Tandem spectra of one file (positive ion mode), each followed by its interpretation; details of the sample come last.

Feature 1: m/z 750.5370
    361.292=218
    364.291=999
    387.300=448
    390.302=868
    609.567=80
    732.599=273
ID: Ion formula C43H77NO7P+; adduct and structure open. A better scan would help confirm this. Elutes at 2660 s.

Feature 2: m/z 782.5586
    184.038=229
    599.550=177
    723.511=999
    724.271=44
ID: Tentative composition C42H82NNaO8P+. Class: Glycerophospholipids. A better scan would help confirm this. (p = 0.89). Elutes at 2662 s.
Annotated peaks: 599.550 C37H76O3P+ | 184.038 C11H6NO2+

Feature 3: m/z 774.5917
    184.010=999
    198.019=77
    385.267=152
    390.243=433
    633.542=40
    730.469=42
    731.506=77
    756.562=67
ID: Tentative composition C43H85NO8P+. A better scan would help confirm this. Elutes at 2663 s.

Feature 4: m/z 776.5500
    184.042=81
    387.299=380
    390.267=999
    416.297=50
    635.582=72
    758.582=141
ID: Tentative composition C45H79NO7P+. A better scan would help confirm this. Elutes at 2663 s.

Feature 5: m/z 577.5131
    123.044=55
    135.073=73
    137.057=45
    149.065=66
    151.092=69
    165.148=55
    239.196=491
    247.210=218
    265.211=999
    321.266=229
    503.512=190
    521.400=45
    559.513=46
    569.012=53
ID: Tentative composition C37H69O4+. A better scan would help confirm this. Elutes at 2671 s.

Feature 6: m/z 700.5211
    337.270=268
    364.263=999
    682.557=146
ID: Ion formula C39H75NO7P+; adduct and structure open. Elutes at 2683 s.

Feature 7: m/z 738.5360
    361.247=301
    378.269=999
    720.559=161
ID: Tentative composition C42H77NO7P+. Elutes at 2685 s.

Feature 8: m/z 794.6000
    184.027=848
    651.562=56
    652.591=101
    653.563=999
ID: Tentative composition C46H85NO7P+. (p = 0.71). Elutes at 2690 s.
Annotated peaks: 651.562 C37H80O6P+ | 184.027 C8H9O3P+•

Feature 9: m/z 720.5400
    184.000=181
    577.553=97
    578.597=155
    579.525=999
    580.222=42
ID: Ranked ion formulas (unconfirmed): C39H80NO6P2+ (score 0.21, explains 70%). Elutes at 2697 s.

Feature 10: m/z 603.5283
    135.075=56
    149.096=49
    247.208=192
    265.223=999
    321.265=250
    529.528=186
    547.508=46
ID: Ion formula C39H71O4+; adduct and structure open. A better scan would help confirm this. Elutes at 2699 s.

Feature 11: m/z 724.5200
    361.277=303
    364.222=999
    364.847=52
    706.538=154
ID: Tentative composition C41H75NO7P+. (p = 0.74). Elutes at 2723 s.
Annotated peaks: 364.222 C17H35NO5P+

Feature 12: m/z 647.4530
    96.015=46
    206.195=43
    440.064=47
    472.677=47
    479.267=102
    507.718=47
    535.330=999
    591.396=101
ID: Ranked ion formulas (unconfirmed): C42H64O3P+ (score 0.36, explains 44%). Elutes at 2724 s.

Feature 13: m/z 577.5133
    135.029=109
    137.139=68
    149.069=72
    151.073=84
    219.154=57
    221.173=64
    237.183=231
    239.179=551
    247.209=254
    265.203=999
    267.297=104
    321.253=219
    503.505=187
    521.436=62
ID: Tentative composition C37H69O4+. A better scan would help confirm this. Elutes at 2731 s.

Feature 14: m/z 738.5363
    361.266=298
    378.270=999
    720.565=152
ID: Ion formula C42H77NO7P+; adduct and structure open. A better scan would help confirm this. Elutes at 2752 s.

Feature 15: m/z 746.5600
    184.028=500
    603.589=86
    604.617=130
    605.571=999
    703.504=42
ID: Tentative composition C41H81NO8P+. A better scan would help confirm this. (p = 0.77). Elutes at 2754 s.

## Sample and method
Source: Homo sapiens
Mass spectrometer: LTQ Orbitrap Velos
Preparation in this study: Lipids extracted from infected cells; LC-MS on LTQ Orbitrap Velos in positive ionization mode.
Material: cells
Treatment: mock infection
Method: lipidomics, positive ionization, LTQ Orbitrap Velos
Dose: MOI 5
Strain: 2B4
Time: 36 h post-infection
Study: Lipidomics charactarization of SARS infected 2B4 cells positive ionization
